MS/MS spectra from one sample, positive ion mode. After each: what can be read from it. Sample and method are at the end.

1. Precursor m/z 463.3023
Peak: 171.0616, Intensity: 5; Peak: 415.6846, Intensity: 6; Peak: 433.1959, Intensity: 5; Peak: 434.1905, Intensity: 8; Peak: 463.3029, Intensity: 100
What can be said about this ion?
Composition C25H44NaO6+; not identified further. This ion alone may not settle the call. Retention time: 8.5 min.

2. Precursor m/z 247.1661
Peak: 107.0601, Intensity: 12 C6H7N2+; Peak: 124.0877, Intensity: 100 C6H10N3+; Peak: 125.0896, Intensity: 7; Peak: 148.0869, Intensity: 32 C8H10N3+ (C4H9N3 lost); Peak: 165.1127, Intensity: 15 C8H13N4+ (C4H6N2 lost)
Best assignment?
Tentative composition C12H19N6+. Confidence 0.74. Retention time: 14.3 min.

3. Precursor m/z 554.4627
Peak: 133.0855, Intensity: 100; Peak: 155.1786, Intensity: 9 C11H23+; Peak: 177.1110, Intensity: 54; Peak: 178.1142, Intensity: 7; Peak: 211.2424, Intensity: 13 C15H31+; Peak: 221.1382, Intensity: 17; Peak: 239.1502, Intensity: 9 C10H23O6+; Peak: 255.2671, Intensity: 10 C17H35O+; Peak: 283.1750, Intensity: 10 C12H27O7+; Peak: 299.2895, Intensity: 8; Peak: 327.1987, Intensity: 25 C14H31O8+; Peak: 328.1988, Intensity: 7 C13H30NO8+; Peak: 537.4335, Intensity: 27 C29H61O8+ (NH3 lost); Peak: 538.4395, Intensity: 10
What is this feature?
Tentatively CCCCCCCCCCCCCCCOCCOCCOCCOCCOCCOCCOCCO or a related isomer (C29H60O8, [M+NH4]+). Confidence 0.54. Retention time: 10.1 min.
Structure candidates for C29H60O8 [M+NH4]+, most likely first: CCCCCCCCCCCCCCCOCCOCCOCCOCCOCCOCCOCCO (0.54); something else (0.46)

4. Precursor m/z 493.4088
Peak: 133.0856, Intensity: 100; Peak: 144.0761, Intensity: 39; Peak: 166.0928, Intensity: 66; Peak: 177.1126, Intensity: 49; Peak: 397.3280, Intensity: 67 C24H45O4+ (C3H12O3 lost); Peak: 481.2668, Intensity: 45
Which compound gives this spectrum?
Tentative composition C27H57O7+. Confidence 0.65. Retention time: 10.2 min.

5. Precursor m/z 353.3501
Peak: 198.2236, Intensity: 4 C13H28N+; Peak: 216.2322, Intensity: 4 C13H30NO+; Peak: 309.3216, Intensity: 4; Peak: 353.3504, Intensity: 100 precursor
What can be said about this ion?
Composition C22H45N2O+; not identified further. A better scan would help confirm this. Confidence 0.96. Retention time: 8.5 min.

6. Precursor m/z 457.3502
Peak: 339.3252, Intensity: 10 C22H43O2+; Peak: 340.3273, Intensity: 2; Peak: 457.3496, Intensity: 100 precursor
Best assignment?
Likely formula C24H50O6 ([M+Na]+, ion C24H50NaO6+). This ion alone may not settle the call. Confidence 0.93. Retention time: 9.7 min.

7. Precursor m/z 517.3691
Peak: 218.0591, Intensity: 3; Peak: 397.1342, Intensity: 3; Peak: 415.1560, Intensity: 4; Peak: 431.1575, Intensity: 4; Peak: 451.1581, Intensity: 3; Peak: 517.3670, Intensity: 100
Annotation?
Tentative composition C26H54NaO8+. This ion alone may not settle the call. Retention time: 8.8 min.

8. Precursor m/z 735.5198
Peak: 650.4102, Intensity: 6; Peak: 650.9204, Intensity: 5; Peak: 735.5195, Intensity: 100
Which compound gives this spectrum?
Composition C37H76NaO12+; not identified further. This ion alone may not settle the call. Retention time: 10.0 min.

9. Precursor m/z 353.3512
Peak: 216.2314, Intensity: 12 C13H30NO+; Peak: 324.3268, Intensity: 5 C21H42NO+ (CH3N lost); Peak: 353.3508, Intensity: 100 precursor
Which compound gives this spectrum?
Likely formula C22H44N2O ([M+H]+, ion C22H45N2O+). A better scan would help confirm this. Confidence 0.77. Retention time: 8.6 min.
Structure candidates, most likely first: 2-(2-heptadecyl-4,5-dihydroimidazol-1-yl)ethanol, CCCCCCCCCCCCCCCCCC1=NCCN1CCO as [M+H]+ (0.39); 2-[2-(15-methylhexadecyl)-4,5-dihydroimidazol-1-yl]ethanol, CC(C)CCCCCCCCCCCCCCC1=NCCN1CCO as [M+H]+ (0.07); CCCCCCCCCCCCCCCC1=NCC[N+]1(CC)CCO as [M]+ (0.03); something else (0.51)

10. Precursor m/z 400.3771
Peak: 311.2929, Intensity: 100 C20H39O2+ (C4H11NO lost); Peak: 312.2960, Intensity: 30; Peak: 400.3750, Intensity: 17 precursor
Which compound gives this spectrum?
Tentative composition C24H50NO3+. Confidence 0.86. Retention time: 9.1 min.
Structure candidates for C24H50NO3 [M]+, most likely first: 2-hydroxyethyl-dimethyl-(2-octadecanoyloxyethyl)azanium, CCCCCCCCCCCCCCCCCC(=O)OCC[N+](C)(C)CCO (0.45); something else (0.55)

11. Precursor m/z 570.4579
Peak: 133.0862, Intensity: 100; Peak: 134.0914, Intensity: 14; Peak: 177.1119, Intensity: 80; Peak: 178.1155, Intensity: 11; Peak: 183.2081, Intensity: 24; Peak: 221.1373, Intensity: 24; Peak: 271.2600, Intensity: 23 C17H35O2+; Peak: 283.1718, Intensity: 12; Peak: 327.2005, Intensity: 11 C14H31O8+; Peak: 371.2262, Intensity: 32 C16H35O9+; Peak: 372.2325, Intensity: 13; Peak: 553.4279, Intensity: 39 C29H61O9+ (NH3 lost); Peak: 554.4351, Intensity: 18; Peak: 568.4163, Intensity: 15
What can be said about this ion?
Likely formula C29H60O9 ([M+NH4]+, ion C29H64NO9+). Confidence 0.88. Retention time: 9.1 min.
Structure candidates for C29H60O9 [M+NH4]+, most likely first: CCCCCCCCCCCCCOCCOCCOCCOCCOCCOCCOCCOCCO (0.32); CC(C)CCCCCCCCCCOCCOCCOCCOCCOCCOCCOCCOCCO (0.07); something else (0.61)

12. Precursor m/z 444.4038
Peak: 311.2932, Intensity: 100 C20H39O2+; Peak: 312.2960, Intensity: 22; Peak: 444.4042, Intensity: 11 precursor
Identity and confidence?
Tentative composition C26H54NO4+. Confidence 0.68. Retention time: 9.4 min.
Structure candidates for C26H54NO4 [M]+, most likely first: CCCCCCCCCCCCCCCCCC(=O)OCC[N+](C)(C)CCOCCO (in silico) (0.11); something else (0.89)

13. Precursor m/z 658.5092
Peak: 133.0865, Intensity: 100; Peak: 135.0997, Intensity: 8 C6H15O3+; Peak: 175.0959, Intensity: 8 C8H15O4+; Peak: 177.1112, Intensity: 55; Peak: 183.2108, Intensity: 25 C13H27+; Peak: 221.1367, Intensity: 22; Peak: 227.2359, Intensity: 13 C15H31O+; Peak: 265.1626, Intensity: 9 C12H25O6+; Peak: 271.2598, Intensity: 23 C17H35O2+; Peak: 315.2851, Intensity: 17; Peak: 459.2820, Intensity: 12 C20H43O11+; Peak: 641.4813, Intensity: 37 C33H69O11+ (NH3 lost); Peak: 642.4825, Intensity: 12; Peak: 658.5091, Intensity: 26 precursor
What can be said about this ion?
Tentatively C13-Alcohol-10-ethoxylate, CCCCCCCCCCCCCOCCOCCOCCOCCOCCOCCOCCOCCOCCOCCO or a related isomer (C33H68O11, [M+NH4]+). Class: Organooxygen compounds. Confidence 0.52. Retention time: 9.1 min.
Structure candidates for C33H68O11 [M+NH4]+, most likely first: C13-Alcohol-10-ethoxylate, CCCCCCCCCCCCCOCCOCCOCCOCCOCCOCCOCCOCCOCCOCCO (0.41); CC(C)CCCCCCCCCCOCCOCCOCCOCCOCCOCCOCCOCCOCCOCCO (0.04); something else (0.55)

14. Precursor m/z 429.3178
Peak: 309.2765, Intensity: 7 C20H37O2+; Peak: 311.2921, Intensity: 26 C20H39O2+; Peak: 312.2938, Intensity: 9; Peak: 313.2980, Intensity: 3; Peak: 324.3247, Intensity: 2; Peak: 429.3164, Intensity: 100 precursor
Best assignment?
Tentative composition C24H45O6+. Confidence 0.70. Retention time: 8.8 min.
Structure candidates for C24H44O6 [M+H]+, most likely first: 4-(2-octadecanoyloxyethoxy)-4-oxobutanoic acid, CCCCCCCCCCCCCCCCCC(=O)OCCOC(=O)CCC(=O)O (0.48); something else (0.52)

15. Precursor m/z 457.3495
Peak: 325.3100, Intensity: 1 C21H41O2+; Peak: 339.3237, Intensity: 29 C22H43O2+; Peak: 340.3257, Intensity: 8; Peak: 457.3488, Intensity: 100 precursor
Which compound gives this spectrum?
Tentative composition C24H50NaO6+. This ion alone may not settle the call. Confidence 0.72. Retention time: 9.7 min.

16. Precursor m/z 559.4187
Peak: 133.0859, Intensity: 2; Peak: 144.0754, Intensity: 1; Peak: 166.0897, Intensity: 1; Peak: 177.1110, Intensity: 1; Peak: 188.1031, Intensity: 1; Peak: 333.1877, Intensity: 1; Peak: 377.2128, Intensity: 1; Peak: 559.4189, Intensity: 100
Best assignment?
Likely formula C29H60O8 ([M+Na]+, ion C29H60NaO8+). Confidence 0.74. Retention time: 10.1 min.
Structure candidates for C29H60O8 [M+Na]+, most likely first: CCCCCCCCCCCCCOCCOCCOCCOCCOCCOCCOCCOCC (0.36); CCCCCCCCCCCCCCCOCCOCCOCCOCCOCCOCCOCCO (0.15); CCCCCCCCCCCCOCCOCCOCCOCCOCCCCCOCCOCCO (0.04); something else (0.45)

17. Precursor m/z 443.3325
Peak: 309.2778, Intensity: 11; Peak: 310.2823, Intensity: 6; Peak: 311.2928, Intensity: 4 C20H39O2+; Peak: 443.3324, Intensity: 100 precursor
Annotation?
Likely formula C23H48O6 ([M+Na]+, ion C23H48NaO6+). This ion alone may not settle the call. Confidence 0.90. Retention time: 9.0 min.

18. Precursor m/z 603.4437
Peak: 133.0865, Intensity: 4; Peak: 144.0748, Intensity: 2; Peak: 166.0890, Intensity: 2; Peak: 177.1123, Intensity: 2; Peak: 188.1022, Intensity: 1; Peak: 210.1154, Intensity: 1; Peak: 221.1357, Intensity: 1; Peak: 333.1853, Intensity: 1; Peak: 375.1973, Intensity: 1 C16H32NaO8+; Peak: 377.2170, Intensity: 1; Peak: 378.2162, Intensity: 1; Peak: 419.2341, Intensity: 1; Peak: 421.2411, Intensity: 1 C18H38NaO9+; Peak: 603.4444, Intensity: 100 precursor
Annotation?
Likely formula C31H64O9 ([M+Na]+, ion C31H64NaO9+). Confidence 0.77. Retention time: 10.0 min.
Structure candidates for C31H64O9 [M+Na]+, most likely first: CCCCCCCCCCCCCCCOCCOCCOCCOCCOCCOCCOCCOCCO (0.28); CCCCCCCCCCCCCOCCOCCOCCOCCOCCOCCOCCOCCOCC (0.16); CCCCCCCCCCCCOCC(C)OCC(C)OCC(C)OCCOCCOCCOCCOCCO (0.04); something else (0.52)

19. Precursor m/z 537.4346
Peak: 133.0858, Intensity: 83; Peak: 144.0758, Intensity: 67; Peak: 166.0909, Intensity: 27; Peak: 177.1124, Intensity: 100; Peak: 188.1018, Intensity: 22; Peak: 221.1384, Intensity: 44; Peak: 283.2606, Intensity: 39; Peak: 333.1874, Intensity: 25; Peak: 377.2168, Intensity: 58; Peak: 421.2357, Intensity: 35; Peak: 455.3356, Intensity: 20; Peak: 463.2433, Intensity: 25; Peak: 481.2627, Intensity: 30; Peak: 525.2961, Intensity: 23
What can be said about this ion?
Tentative composition C29H61O8+. A better scan would help confirm this. Much of the strong signal is not assigned to this ion. Retention time: 10.1 min.

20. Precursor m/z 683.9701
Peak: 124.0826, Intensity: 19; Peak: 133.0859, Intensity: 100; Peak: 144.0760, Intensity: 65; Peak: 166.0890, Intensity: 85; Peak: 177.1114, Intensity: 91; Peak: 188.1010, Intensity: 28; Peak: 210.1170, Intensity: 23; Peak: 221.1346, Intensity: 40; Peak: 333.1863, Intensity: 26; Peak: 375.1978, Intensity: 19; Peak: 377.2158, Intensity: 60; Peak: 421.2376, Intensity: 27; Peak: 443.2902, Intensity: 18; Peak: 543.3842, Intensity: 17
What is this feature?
No annotation. Retention time: 10.8 min.

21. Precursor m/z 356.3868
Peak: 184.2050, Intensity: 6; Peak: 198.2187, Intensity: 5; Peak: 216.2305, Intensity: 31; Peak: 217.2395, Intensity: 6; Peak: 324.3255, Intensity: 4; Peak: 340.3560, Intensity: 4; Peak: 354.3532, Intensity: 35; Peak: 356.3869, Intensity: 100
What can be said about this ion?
Tentative composition C23H50NO+. Retention time: 8.6 min.

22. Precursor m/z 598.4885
Peak: 133.0863, Intensity: 100; Peak: 175.0966, Intensity: 7 C8H15O4+; Peak: 177.1118, Intensity: 64; Peak: 178.1143, Intensity: 8; Peak: 179.1151, Intensity: 8; Peak: 211.2401, Intensity: 15 C15H31+; Peak: 221.1402, Intensity: 22; Peak: 283.1721, Intensity: 13; Peak: 299.2898, Intensity: 16; Peak: 344.3290, Intensity: 6; Peak: 371.2254, Intensity: 32 C16H35O9+; Peak: 581.4583, Intensity: 35 C31H65O9+ (NH3 lost); Peak: 582.4681, Intensity: 10; Peak: 598.4867, Intensity: 13 precursor
What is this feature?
Tentatively CCCCCCCCCCCCCCCOCCOCCOCCOCCOCCOCCOCCOCCO or a related isomer (C31H64O9, [M+NH4]+). Confidence 0.51. Retention time: 10.0 min.
Structure candidates for C31H64O9 [M+NH4]+, most likely first: CCCCCCCCCCCCCCCOCCOCCOCCOCCOCCOCCOCCOCCO (0.41); something else (0.59)

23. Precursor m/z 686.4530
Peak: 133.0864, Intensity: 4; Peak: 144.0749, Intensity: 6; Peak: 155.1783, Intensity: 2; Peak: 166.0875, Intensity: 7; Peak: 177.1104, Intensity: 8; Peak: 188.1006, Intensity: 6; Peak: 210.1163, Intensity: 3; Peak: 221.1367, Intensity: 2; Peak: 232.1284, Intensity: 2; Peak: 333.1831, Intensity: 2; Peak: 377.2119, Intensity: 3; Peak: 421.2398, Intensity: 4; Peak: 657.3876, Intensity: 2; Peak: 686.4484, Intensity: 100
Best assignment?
Low-mass fragments fit 155.1783 C11H23+. Retention time: 10.8 min.

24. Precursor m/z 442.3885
Peak: 309.2785, Intensity: 100 C20H37O2+; Peak: 310.2819, Intensity: 26; Peak: 442.3881, Intensity: 14 precursor
Identity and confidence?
Tentative composition C26H52NO4+. A better scan would help confirm this. Confidence 0.87. Retention time: 8.8 min.

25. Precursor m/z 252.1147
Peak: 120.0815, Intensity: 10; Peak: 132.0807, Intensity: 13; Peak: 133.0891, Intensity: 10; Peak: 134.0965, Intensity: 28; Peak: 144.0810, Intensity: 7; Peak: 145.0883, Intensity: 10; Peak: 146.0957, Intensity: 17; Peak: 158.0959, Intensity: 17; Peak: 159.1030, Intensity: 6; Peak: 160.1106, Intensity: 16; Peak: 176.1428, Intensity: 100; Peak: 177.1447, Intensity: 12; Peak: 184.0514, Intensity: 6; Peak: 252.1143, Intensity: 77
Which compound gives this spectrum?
Tentative formulas, best first: C14H19ClNO+, score 0.42. Retention time: 14.2 min.

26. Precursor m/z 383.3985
Peak: 142.9355, Intensity: 8; Peak: 282.2766, Intensity: 7 C18H36NO+; Peak: 283.2624, Intensity: 18; Peak: 297.2772, Intensity: 5; Peak: 324.3253, Intensity: 100 C21H42NO+ (C3H9N lost); Peak: 325.3271, Intensity: 32; Peak: 326.3232, Intensity: 5
Annotation?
Tentatively trimethyl-[3-(octadecanoylamino)propyl]azanium, CCCCCCCCCCCCCCCCCC(=O)NCCC[N+](C)(C)C or a related isomer (C24H51N2O, [M]+). Confidence 0.51. Retention time: 8.6 min.
Structure candidates for C24H51N2O [M]+, most likely first: trimethyl-[3-(octadecanoylamino)propyl]azanium, CCCCCCCCCCCCCCCCCC(=O)NCCC[N+](C)(C)C (0.42); trimethyl-[2-[methyl(octadecanoyl)amino]ethyl]azanium, CCCCCCCCCCCCCCCCCC(=O)N(C)CC[N+](C)(C)C (0.04); something else (0.54)

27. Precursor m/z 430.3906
Peak: 311.2954, Intensity: 100 C20H39O2+; Peak: 312.2971, Intensity: 24; Peak: 430.3888, Intensity: 11 precursor
Identity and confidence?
Tentatively bis(2-hydroxyethyl)-methyl-(2-octadecanoyloxyethyl)azanium, CCCCCCCCCCCCCCCCCC(=O)OCC[N+](C)(CCO)CCO or a related isomer (C25H52NO4, [M]+). Confidence 0.62. Retention time: 8.9 min.
Structure candidates, most likely first: bis(2-hydroxyethyl)-methyl-(2-octadecanoyloxyethyl)azanium, CCCCCCCCCCCCCCCCCC(=O)OCC[N+](C)(CCO)CCO as [M]+ (0.62); 2-(2-prop-2-enoxyethoxy)ethyl octadecanoate, C=CCOCCOCCOC(=O)CCCCCCCCCCCCCCCCC as [M+NH4]+ (0.04); 2-[2-[2-(methylamino)ethoxy]ethoxy]ethyl octadecanoate, CCCCCCCCCCCCCCCCCC(=O)OCCOCCOCCNC as [M+H]+ (0.03); something else (0.31)

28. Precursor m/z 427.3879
Peak: 309.2773, Intensity: 45 C20H37O2+; Peak: 310.2808, Intensity: 12; Peak: 324.3255, Intensity: 100 C21H42NO+; Peak: 325.3285, Intensity: 21
Annotation?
Tentatively carboxymethyl-dimethyl-[3-(octadecanoylamino)propyl]azanium, CCCCCCCCCCCCCCCCCC(=O)NCCC[N+](C)(C)CC(=O)[O-] or a related isomer (C25H50N2O3, [M+H]+). Confidence 0.65. Retention time: 8.6 min.
Structure candidates for C25H50N2O3 [M+H]+, most likely first: carboxymethyl-dimethyl-[3-(octadecanoylamino)propyl]azanium, CCCCCCCCCCCCCCCCCC(=O)NCCC[N+](C)(C)CC(=O)[O-] (0.65); CC(C)CCCCCCCCCCCCCCC(=O)NCCC[N+](C)(C)CC(=O)[O-] (0.06); something else (0.29)

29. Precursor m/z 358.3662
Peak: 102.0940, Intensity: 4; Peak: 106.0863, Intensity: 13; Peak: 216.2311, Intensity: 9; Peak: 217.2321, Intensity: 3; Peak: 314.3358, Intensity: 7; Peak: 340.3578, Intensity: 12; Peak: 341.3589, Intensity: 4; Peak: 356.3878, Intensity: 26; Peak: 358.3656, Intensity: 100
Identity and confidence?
Composition C22H48NO2+; not identified further. Retention time: 8.6 min.

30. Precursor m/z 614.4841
Peak: 131.0688, Intensity: 11 C6H11O3+; Peak: 133.0861, Intensity: 100; Peak: 134.0884, Intensity: 20; Peak: 177.1110, Intensity: 87; Peak: 183.2098, Intensity: 31 C13H27+; Peak: 221.1360, Intensity: 17; Peak: 265.1619, Intensity: 11 C12H25O6+; Peak: 271.2603, Intensity: 21 C17H35O2+; Peak: 315.2897, Intensity: 18 C19H39O3+; Peak: 371.2259, Intensity: 13 C16H35O9+; Peak: 415.2510, Intensity: 26 C18H39O10+; Peak: 597.4538, Intensity: 38 C31H65O10+ (NH3 lost); Peak: 598.4587, Intensity: 14; Peak: 614.4866, Intensity: 23 precursor
Best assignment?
Tentatively CCCCCCCCCCCCCOCCOCCOCCOCCOCCOCCOCCOCCOCCO or a related isomer (C31H64O10, [M+NH4]+). Confidence 0.51. Retention time: 9.1 min.
Structure candidates for C31H64O10 [M+NH4]+, most likely first: CCCCCCCCCCCCCOCCOCCOCCOCCOCCOCCOCCOCCOCCO (0.37); CC(C)CCCCCCCCCCOCCOCCOCCOCCOCCOCCOCCOCCOCCO (0.06); CCCCCCCCCCC(C)COCCOCCOCCOCCOCCOCCOCCOCCOCCO (0.04); something else (0.53)

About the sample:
Organism listed for the study: Homo sapiens
Acquired on: maXis
Health: asthma
Material: child mattress dust
Study: Mattress Dust
Tags: asthma
Accession: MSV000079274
